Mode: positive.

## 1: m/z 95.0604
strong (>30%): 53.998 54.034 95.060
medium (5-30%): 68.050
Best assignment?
Fragments with one fitting formula: 68.050 C4H6N+, 54.034 C3H4N+. RT 10.8 min.

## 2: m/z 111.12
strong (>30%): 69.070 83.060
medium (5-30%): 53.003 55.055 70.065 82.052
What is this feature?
Unknown. RT 10.8 min.

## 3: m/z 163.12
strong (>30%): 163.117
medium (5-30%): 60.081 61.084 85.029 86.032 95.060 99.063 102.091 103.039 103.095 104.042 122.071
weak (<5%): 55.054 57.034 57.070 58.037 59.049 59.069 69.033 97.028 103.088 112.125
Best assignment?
Fragments with one fitting formula: 102.091 C5H12NO+, 60.081 C3H10N+, 57.070 C4H9+, 55.054 C4H7+. RT 10.8 min.

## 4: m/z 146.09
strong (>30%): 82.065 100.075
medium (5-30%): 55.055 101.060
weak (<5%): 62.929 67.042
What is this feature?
No annotation. RT 10.8 min.

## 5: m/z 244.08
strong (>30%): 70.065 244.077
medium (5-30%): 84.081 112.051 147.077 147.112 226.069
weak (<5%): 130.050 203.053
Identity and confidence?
Fragments with one fitting formula: 112.051 C4H6N3O+, 84.081 C5H10N+, 70.065 C4H8N+. RT 10.8 min.

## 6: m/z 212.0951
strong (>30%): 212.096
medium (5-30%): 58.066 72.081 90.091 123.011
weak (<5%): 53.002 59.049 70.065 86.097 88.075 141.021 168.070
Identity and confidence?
Fragments with one fitting formula: 90.091 C4H12NO+, 88.075 C4H10NO+, 72.081 C4H10N+, 59.049 C3H7O+, 58.066 C3H8N+. RT 10.8 min.

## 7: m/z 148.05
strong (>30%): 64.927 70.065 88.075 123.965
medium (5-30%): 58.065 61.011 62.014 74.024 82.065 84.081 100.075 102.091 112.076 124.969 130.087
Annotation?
Fragments with one fitting formula: 74.024 C2H4NO2+, 70.065 C4H8N+. RT 10.8 min.

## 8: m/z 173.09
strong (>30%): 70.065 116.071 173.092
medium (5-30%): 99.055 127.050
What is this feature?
Fragments with one fitting formula: 127.050 C5H7N2O2+, 99.055 C4H7N2O+, 70.065 C4H8N+. RT 10.8 min.

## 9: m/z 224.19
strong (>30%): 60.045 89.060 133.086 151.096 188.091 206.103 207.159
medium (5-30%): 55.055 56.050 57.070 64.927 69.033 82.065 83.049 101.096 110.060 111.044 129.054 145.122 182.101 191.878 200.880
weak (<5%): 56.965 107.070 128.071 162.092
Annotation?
Unassigned. RT 10.8 min.

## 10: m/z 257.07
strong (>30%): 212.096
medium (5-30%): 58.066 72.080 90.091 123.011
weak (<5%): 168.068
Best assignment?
Fragments with one fitting formula: 72.080 C4H10N+, 58.066 C3H8N+. RT 10.8 min.

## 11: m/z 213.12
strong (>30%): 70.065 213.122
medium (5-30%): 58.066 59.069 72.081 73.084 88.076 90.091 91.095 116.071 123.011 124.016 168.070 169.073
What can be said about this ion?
Fragments with one fitting formula: 116.071 C5H10NO2+, 90.091 C4H12NO+, 88.076 C4H10NO+, 72.081 C4H10N+, 70.065 C4H8N+, 58.066 C3H8N+. RT 10.8 min.

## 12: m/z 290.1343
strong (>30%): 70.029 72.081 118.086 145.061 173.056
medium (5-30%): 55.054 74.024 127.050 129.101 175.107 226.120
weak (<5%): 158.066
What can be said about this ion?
Fragments with one fitting formula: 173.056 C6H9N2O4+, 145.061 C5H9N2O3+, 127.050 C5H7N2O2+, 118.086 C5H12NO2+, 74.024 C2H4NO2+, 72.081 C4H10N+, 70.029 C3H4NO+, 55.054 C4H7+. RT 10.9 min.

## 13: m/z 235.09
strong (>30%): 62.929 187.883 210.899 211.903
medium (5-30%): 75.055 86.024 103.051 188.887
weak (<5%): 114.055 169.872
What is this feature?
Fragments with one fitting formula: 75.055 C2H7N2O+. RT 10.8 min.

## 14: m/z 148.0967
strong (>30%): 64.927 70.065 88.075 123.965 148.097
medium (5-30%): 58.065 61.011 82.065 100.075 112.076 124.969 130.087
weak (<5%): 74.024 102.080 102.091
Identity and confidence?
Fragments with one fitting formula: 130.087 C6H12NO2+, 100.075 C5H10NO+, 88.075 C4H10NO+, 82.065 C5H8N+, 70.065 C4H8N+, 58.065 C3H8N+. RT 10.9 min.

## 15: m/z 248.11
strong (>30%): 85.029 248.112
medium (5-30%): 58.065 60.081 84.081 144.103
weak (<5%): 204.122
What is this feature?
Fragments with one fitting formula: 84.081 C5H10N+, 60.081 C3H10N+, 58.065 C3H8N+. RT 10.8 min.

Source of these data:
Sample origin: Homo sapiens
MS platform: Q Exactive
Study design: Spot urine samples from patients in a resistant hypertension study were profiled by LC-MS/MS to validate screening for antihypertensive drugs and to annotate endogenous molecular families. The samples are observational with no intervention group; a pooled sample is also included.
Method: pHILIC, Q Exactive, positive mode MS/MS
Extract: chloroform/methanol/water (1:3:1)
Material: urine
Clinical group: resistant hypertension patients
Smoking: NonSmoker
Project: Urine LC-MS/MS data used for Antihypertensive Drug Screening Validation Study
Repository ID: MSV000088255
